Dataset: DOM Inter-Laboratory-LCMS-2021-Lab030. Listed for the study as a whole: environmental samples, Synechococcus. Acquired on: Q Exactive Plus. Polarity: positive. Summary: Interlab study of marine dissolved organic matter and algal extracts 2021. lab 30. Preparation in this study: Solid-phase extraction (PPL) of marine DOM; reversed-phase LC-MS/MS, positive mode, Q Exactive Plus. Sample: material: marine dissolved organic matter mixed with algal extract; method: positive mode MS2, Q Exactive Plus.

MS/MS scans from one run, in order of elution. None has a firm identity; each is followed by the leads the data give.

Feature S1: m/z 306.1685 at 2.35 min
#1 83.0726 (1)
#2 84.0804 (1) <C5H10N+>
#3 87.0435 (1) <C4H7O2+>
#4 88.0750 (1) <C4H10NO+>
#5 96.0803 (12) <C6H10N+>
#6 119.0850 (1) <C9H11+>
#7 130.0855 (2) <C6H12NO2+>
#8 181.0485 (1) <C9H9O4+>
#9 191.0692 (1) <C11H11O3+>
#10 228.1379 (2) <C15H18NO+ loss of C2H6O3>
#11 256.1328 (2) <C16H18NO2+ loss of CH6O2>
#12 274.1438 (11)
#13 288.1584 (1) <C17H22NO3+ loss of H2O>
#14 306.1684 (100) <C17H24NO4+ precursor>
Interpretation: Ion C17H24NO4+, likely [M+H]+ of C17H23NO4; structure open.
Possible structures for C17H23NO4 [M+H]+ (probability): COC1CC=C2CCN3CCCC4(O)COC(=O)C=C4C23C1 19%; none of these 81%

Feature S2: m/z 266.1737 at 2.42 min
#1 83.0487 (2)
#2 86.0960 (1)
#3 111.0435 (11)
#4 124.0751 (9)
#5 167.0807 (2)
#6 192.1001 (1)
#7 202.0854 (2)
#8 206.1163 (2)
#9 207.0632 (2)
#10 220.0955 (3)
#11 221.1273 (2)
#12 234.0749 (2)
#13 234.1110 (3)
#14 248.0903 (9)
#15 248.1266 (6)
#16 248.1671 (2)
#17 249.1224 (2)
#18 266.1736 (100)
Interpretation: Tentative composition C15H24NO3+.

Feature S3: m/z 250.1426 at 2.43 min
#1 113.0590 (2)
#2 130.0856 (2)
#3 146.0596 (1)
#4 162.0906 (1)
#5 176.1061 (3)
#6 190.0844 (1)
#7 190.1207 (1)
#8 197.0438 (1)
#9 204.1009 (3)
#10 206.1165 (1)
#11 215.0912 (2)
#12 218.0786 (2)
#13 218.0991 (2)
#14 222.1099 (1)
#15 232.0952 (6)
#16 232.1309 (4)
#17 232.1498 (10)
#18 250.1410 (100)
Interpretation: Ion formula C14H20NO3+; adduct and structure open.

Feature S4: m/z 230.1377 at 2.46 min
#1 70.0648 (96) <C4H8N+>
#2 71.0681 (38)
#3 72.0804 (72) <C4H10N+>
#4 83.0486 (59) <C5H7O+>
#5 84.0439 (57) <C4H6NO+>
#6 86.0959 (73) <C5H12N+>
#7 98.0596 (34) <C5H8NO+>
#8 111.0434 (49) <C6H7O2+>
#9 116.0700 (53) <C5H10NO2+>
#10 124.0751 (34) <C7H10NO+>
#11 128.0700 (47) <C6H10NO2+>
#12 152.0692 (38) <C8H10NO2+ loss of C3H10O2>
#13 152.1068 (35) <C9H14NO+ loss of C2H6O3>
#14 156.1011 (100) <C8H14NO2+ loss of C3H6O2>
#15 170.0816 (53)
#16 170.1178 (49)
#17 184.1148 (55)
#18 212.1259 (41)
Interpretation: Ion C11H20NO4+, likely [M+H]+ of C11H19NO4; structure open.

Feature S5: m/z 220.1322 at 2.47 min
#1 85.0644 (3) <C5H9O+>
#2 97.0644 (1) <C6H9O+>
#3 111.0435 (1) <C6H7O2+>
#4 113.0591 (10) <C6H9O2+>
#5 124.0750 (1) <C7H10NO+ loss of C6H8O>
#6 160.0752 (1) <C10H10NO+ loss of C3H8O>
#7 160.1110 (1) <C11H14N+ loss of C2H4O2>
#8 174.0902 (1) <C11H12NO+ loss of C2H6O>
#9 176.1056 (1) <C11H14NO+ loss of C2H4O>
#10 178.0611 (2)
#11 178.0849 (2) <C10H12NO2+ loss of C3H6>
#12 185.0801 (1)
#13 188.0696 (4)
#14 202.0847 (2)
#15 202.1207 (2) <C13H16NO+ loss of H2O>
#16 203.0802 (1)
#17 203.1181 (1)
#18 220.1319 (100) <C13H18NO2+ precursor>
Interpretation: Ion C13H18NO2+, likely [M+H]+ of C13H17NO2; structure open.

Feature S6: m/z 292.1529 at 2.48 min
#1 60.0444 (2) <C2H6NO+>
#2 84.0442 (1) <C4H6NO+>
#3 104.0701 (2) <C4H10NO2+>
#4 112.0751 (2) <C6H10NO+>
#5 114.0909 (2) <C6H12NO+>
#6 122.0593 (1) <C7H8NO+>
#7 136.0611 (1)
#8 167.0808 (1)
#9 204.1011 (1) <C12H14NO2+ loss of C4H8O2>
#10 232.1306 (1)
#11 243.0481 (1)
#12 246.1108 (2) <C14H16NO3+ loss of C2H6O>
#13 264.1226 (2) <C14H18NO4+ loss of C2H4>
#14 274.1226 (2)
#15 274.1465 (2)
#16 275.1053 (1)
#17 275.1388 (2)
#18 292.1535 (100) <C16H22NO4+ precursor>
Interpretation: Ion C16H22NO4+, likely [M+H]+ of C16H21NO4; structure open.

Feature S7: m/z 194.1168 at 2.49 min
#1 89.0591 (2)
#2 117.0539 (3)
#3 120.0802 (2) <C8H10N+ loss of C3H6O2>
#4 134.0593 (2) <C8H8NO+ loss of C3H8O>
#5 134.0957 (7) <C9H12N+ loss of C2H4O2>
#6 135.0434 (6) <C8H7O2+ loss of C3H9N>
#7 148.1112 (4) <C10H14N+ loss of CH2O2>
#8 152.1061 (2) <C9H14NO+ loss of C2H2O>
#9 162.0547 (2)
#10 162.0904 (37) <C10H12NO+ loss of CH4O>
#11 163.0608 (2)
#12 166.0850 (2) <C9H12NO2+ loss of C2H4>
#13 176.0696 (8)
#14 176.1060 (18) <C11H14NO+ loss of H2O>
#15 176.1416 (2)
#16 177.1130 (3)
#17 181.0723 (3)
#18 194.1163 (100) <C11H16NO2+ precursor>
Interpretation: Ion C11H16NO2+, likely [M+H]+ of C11H15NO2; structure open.

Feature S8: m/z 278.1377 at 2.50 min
#1 84.0441 (2) <C4H6NO+>
#2 102.0908 (3) <C5H12NO+>
#3 126.0544 (3) <C6H8NO2+>
#4 139.0386 (2) <C7H7O3+>
#5 142.0856 (2) <C7H12NO2+>
#6 155.0332 (4) <C7H7O4+>
#7 192.0505 (4)
#8 196.0960 (4) <C10H14NO3+ loss of C5H6O>
#9 218.1160 (2) <C13H16NO2+ loss of C2H4O2>
#10 225.1110 (2) <C12H17O4+ loss of C3H3N>
#11 228.1210 (3) <C11H18NO4+ loss of C4H2>
#12 232.0946 (3) <C13H14NO3+ loss of C2H6O>
#13 234.1472 (3) <C14H20NO2+ loss of CO2>
#14 243.1217 (4)
#15 246.1337 (4)
#16 260.1279 (3)
#17 261.1237 (2)
#18 278.1379 (100) <C15H20NO4+ precursor>
Interpretation: Tentative composition C15H20NO4+. This scan alone may not settle the call.
